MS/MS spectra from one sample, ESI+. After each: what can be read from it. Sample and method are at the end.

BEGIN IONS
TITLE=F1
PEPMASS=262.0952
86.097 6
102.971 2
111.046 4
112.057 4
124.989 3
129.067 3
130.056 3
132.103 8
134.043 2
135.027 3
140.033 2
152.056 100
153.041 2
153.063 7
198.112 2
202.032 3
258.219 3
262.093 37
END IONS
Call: Low-mass fragments fit 132.103 C6H14NO2+, 86.097 C5H12N+. Retention 1.7 min.

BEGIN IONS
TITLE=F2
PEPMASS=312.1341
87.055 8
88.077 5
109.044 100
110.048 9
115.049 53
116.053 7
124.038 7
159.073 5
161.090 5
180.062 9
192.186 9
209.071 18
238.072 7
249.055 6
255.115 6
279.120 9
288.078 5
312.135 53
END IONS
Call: Low-mass fragments fit 115.049 C4H7N2O2+, 87.055 C3H7N2O+. Retention 3.4 min.

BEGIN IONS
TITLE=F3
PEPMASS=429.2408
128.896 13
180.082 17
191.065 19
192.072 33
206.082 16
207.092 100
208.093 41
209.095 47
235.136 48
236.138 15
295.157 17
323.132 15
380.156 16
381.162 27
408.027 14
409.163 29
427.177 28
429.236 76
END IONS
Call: Ion formula probably C25H29N6O+. This scan alone may not settle the call. Some main peaks are unassigned, so the spectrum may be mixed. Retention 4.2 min.

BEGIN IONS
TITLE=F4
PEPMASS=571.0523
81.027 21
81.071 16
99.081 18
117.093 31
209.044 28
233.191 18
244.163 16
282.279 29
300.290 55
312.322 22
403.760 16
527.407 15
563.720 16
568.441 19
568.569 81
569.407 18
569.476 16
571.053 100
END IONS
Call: Low-mass fragments fit 99.081 C6H11O+, 81.071 C6H9+. Retention 8.8 min.

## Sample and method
Source: Homo sapiens
Instrument: maXis
Study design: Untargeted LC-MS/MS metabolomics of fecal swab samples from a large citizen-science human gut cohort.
Clinical group: unhealthy (not otherwise specified)
Extract: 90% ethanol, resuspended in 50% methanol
Material: feces
Study: AmericanGut3K dataset
Repository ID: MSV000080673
